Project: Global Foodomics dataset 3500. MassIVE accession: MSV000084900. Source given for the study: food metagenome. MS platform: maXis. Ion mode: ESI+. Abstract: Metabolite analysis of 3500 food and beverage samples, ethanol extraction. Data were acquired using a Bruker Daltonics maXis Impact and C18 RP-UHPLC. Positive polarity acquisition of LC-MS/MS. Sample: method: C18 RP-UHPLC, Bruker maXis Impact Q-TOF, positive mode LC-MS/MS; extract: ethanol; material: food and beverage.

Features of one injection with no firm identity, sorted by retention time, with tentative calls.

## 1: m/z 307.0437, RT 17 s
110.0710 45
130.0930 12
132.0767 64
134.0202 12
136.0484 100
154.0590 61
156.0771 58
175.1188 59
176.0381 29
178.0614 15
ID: Unassigned.

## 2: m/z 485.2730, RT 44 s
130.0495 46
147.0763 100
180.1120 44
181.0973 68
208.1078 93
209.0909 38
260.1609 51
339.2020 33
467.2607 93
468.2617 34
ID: Losses from the precursor: H2O to 467.2607. Ranked ion formulas (unconfirmed): C26H37N4O5+ (95% of fragment height).

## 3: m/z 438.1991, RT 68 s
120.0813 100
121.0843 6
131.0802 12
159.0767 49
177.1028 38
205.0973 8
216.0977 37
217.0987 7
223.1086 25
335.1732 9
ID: Ranked ion formulas (unconfirmed): C24H28N3O5+ (94% of fragment height).

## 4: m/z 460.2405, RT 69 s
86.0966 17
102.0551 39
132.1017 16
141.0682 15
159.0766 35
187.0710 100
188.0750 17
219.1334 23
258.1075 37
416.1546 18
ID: Likely formula C19H33N5O8 ([M+H]+, ion C19H34N5O8+). This scan alone may not settle the call.
Peak formulas, by exact mass: 86.0966 = C5H12N+; 102.0551 = C4H8NO2+; 132.1017 = C6H14NO2+; 141.0682 = C11H9+; 159.0766 = C6H11N2O3+; 187.0710 = C7H11N2O4+; 219.1334 = C9H19N2O4+; 258.1075 = C10H16N3O5+

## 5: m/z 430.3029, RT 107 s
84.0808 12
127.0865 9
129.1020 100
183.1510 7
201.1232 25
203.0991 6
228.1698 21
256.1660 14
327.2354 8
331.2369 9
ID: Small ions: 84.0808 C5H10N+.

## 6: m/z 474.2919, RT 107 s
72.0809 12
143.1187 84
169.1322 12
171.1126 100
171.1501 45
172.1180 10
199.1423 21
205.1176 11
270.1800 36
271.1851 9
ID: Likely formula C21H39N5O7 ([M+H]+, ion C21H40N5O7+).
Peak formulas, by exact mass: 72.0809 = C4H10N+; 143.1187 = C7H15N2O+; 169.1322 = C9H17N2O+; 171.1126 = C8H15N2O2+; 171.1501 = C9H19N2O+; 199.1423 = C10H19N2O2+; 205.1176 = C8H17N2O4+; 270.1800 = C13H24N3O3+

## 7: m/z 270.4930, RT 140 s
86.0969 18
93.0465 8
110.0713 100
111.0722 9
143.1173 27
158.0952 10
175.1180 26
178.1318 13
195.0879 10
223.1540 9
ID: Not annotated.

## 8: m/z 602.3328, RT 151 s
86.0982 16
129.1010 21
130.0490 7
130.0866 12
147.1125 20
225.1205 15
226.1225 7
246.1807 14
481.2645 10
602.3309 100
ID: Unassigned.

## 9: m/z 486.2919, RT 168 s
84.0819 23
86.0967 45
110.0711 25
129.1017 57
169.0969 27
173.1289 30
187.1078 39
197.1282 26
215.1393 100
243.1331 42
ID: Small ions: 86.0967 C5H12N+, 84.0819 C5H10N+.

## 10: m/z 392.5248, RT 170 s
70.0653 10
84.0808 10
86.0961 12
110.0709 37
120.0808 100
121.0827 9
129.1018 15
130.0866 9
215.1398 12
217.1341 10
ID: Small ions: 86.0961 C5H12N+, 84.0808 C5H10N+, 70.0653 C4H8N+.

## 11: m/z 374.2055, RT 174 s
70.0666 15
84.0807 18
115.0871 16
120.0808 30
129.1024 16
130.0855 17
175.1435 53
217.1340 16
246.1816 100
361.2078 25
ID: Small ions: 115.0871 C5H11N2O+, 84.0807 C5H10N+, 70.0666 C4H8N+. Ranked ion formulas (unconfirmed): C20H28N3O4+ (90% of fragment height).

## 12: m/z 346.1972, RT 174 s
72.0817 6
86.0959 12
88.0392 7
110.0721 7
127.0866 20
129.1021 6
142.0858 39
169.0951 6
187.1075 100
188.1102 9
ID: [M+H]+ of C15H27N3O6; a weak lead is Asp-Val-Leu, CC(C)CC(NC(=O)C(NC(=O)C(N)CC(=O)O)C(C)C)C(=O)O or something close to it. Class: Polypeptides.
Peak formulas, by exact mass: 72.0817 = C4H10N+; 86.0959 = C5H12N+; 88.0392 = C3H6NO2+; 127.0866 = C6H11N2O+; 142.0858 = C7H12NO2+; 169.0951 = C8H13N2O2+; 187.1075 = C8H15N2O3+
Candidates for C15H27N3O6 [M+H]+, with the chance of each: Asp-Val-Leu, CC(C)CC(NC(=O)C(NC(=O)C(N)CC(=O)O)C(C)C)C(=O)O: 0.17; Asp-Val-Ile, CCC(C)C(NC(=O)C(NC(=O)C(N)CC(=O)O)C(C)C)C(=O)O: 0.08; none of these: 0.75

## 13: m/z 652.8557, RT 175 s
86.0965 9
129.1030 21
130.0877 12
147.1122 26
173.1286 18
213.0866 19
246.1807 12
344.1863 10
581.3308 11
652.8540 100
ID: Small ions: 130.0877 C6H12NO2+, 86.0965 C5H12N+.

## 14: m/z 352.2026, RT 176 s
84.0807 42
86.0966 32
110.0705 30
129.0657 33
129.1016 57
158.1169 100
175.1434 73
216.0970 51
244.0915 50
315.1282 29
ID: Small ions: 86.0966 C5H12N+, 84.0807 C5H10N+.

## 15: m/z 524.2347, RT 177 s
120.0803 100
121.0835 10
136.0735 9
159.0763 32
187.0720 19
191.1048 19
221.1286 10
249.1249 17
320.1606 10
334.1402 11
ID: Tentative composition C22H38NO13+. This scan alone may not settle the call.
Peak formulas, by exact mass: 191.1048 = C12H15O2+; 249.1249 = C18H17O+

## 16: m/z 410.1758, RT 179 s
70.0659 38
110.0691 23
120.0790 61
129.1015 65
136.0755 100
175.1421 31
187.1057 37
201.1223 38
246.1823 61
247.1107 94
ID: Small ions: 70.0659 C4H8N+.

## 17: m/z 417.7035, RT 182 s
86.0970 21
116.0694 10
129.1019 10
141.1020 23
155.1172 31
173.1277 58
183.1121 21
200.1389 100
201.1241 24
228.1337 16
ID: Small ions: 116.0694 C5H10NO2+, 86.0970 C5H12N+.

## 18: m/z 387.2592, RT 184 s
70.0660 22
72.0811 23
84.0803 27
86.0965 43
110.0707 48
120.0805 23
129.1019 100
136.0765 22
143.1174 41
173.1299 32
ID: Small ions: 86.0965 C5H12N+, 84.0803 C5H10N+, 72.0811 C4H10N+, 70.0660 C4H8N+. Ranked ion formulas (unconfirmed): C18H35N4O5+ (93% of fragment height).

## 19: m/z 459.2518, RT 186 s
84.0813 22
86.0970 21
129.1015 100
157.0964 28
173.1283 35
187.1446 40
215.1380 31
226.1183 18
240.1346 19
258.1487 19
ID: Likely formula C19H34N6O7 ([M+H]+, ion C19H35N6O7+). This scan alone may not settle the call.
Peak formulas, by exact mass: 84.0813 = C5H10N+; 86.0970 = C5H12N+; 157.0964 = C7H13N2O2+; 173.1283 = C8H17N2O2+; 187.1446 = C9H19N2O2+; 215.1380 = C10H19N2O3+; 226.1183 = C10H16N3O3+; 240.1346 = C11H18N3O3+; 258.1487 = C16H20NO2+

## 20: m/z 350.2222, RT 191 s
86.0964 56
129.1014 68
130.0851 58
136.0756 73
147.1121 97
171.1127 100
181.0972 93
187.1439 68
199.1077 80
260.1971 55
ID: Small ions: 86.0964 C5H12N+.

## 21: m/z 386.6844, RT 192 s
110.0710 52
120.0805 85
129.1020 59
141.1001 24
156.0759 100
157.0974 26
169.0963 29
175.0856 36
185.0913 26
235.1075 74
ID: No annotation.

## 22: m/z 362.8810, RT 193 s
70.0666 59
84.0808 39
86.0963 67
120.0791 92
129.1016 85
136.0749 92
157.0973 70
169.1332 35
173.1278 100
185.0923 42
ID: Small ions: 86.0963 C5H12N+, 84.0808 C5H10N+, 70.0666 C4H8N+.

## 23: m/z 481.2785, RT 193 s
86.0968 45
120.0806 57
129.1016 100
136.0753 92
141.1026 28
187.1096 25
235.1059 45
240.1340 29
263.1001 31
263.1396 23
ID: Small ions: 86.0968 C5H12N+.

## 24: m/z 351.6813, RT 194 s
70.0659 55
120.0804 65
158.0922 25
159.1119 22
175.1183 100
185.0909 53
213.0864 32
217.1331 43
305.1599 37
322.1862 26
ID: Small ions: 70.0659 C4H8N+.

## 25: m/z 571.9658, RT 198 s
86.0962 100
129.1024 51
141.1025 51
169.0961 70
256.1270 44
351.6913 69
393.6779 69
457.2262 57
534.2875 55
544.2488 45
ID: Small ions: 86.0962 C5H12N+.

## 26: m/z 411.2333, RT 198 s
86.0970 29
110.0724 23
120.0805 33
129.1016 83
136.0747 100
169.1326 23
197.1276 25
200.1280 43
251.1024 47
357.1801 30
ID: Small ions: 86.0970 C5H12N+. Ranked ion formulas (unconfirmed): C17H35N2O9+ (93% of fragment height).

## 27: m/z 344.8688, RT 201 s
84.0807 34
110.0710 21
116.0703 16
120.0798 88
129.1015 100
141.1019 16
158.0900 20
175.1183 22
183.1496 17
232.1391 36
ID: Small ions: 116.0703 C5H10NO2+, 84.0807 C5H10N+.

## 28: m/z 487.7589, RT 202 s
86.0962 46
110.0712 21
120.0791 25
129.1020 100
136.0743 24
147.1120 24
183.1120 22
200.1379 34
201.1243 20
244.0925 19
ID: Small ions: 86.0962 C5H12N+.

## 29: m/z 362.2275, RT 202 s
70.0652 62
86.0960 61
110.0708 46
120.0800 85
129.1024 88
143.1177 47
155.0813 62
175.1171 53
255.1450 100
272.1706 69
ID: Small ions: 86.0960 C5H12N+, 70.0652 C4H8N+. Ranked ion formulas (unconfirmed): C16H32N3O6+ (94% of fragment height).

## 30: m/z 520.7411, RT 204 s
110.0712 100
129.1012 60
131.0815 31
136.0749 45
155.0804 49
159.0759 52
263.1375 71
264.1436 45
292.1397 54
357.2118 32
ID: No confident match or formula.

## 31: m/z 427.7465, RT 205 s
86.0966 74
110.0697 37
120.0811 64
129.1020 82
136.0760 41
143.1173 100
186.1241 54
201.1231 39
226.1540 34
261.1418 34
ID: Small ions: 86.0966 C5H12N+.

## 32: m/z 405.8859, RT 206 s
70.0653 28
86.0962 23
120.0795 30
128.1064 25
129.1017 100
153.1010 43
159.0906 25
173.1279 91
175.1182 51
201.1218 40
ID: Small ions: 86.0962 C5H12N+, 70.0653 C4H8N+.

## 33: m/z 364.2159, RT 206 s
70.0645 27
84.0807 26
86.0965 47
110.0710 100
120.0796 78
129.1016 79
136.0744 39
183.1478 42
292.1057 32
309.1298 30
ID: Likely formula C17H31N3O4 ([M+Na]+, ion C17H31N3NaO4+). This ion alone may not settle the call.
Peak formulas, by exact mass: 70.0645 = C4H8N+; 84.0807 = C5H10N+; 86.0965 = C5H12N+; 110.0710 = C5H8N3+

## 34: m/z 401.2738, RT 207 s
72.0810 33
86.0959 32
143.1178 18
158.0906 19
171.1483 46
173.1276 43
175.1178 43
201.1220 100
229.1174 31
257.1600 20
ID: Small ions: 86.0959 C5H12N+, 72.0810 C4H10N+.
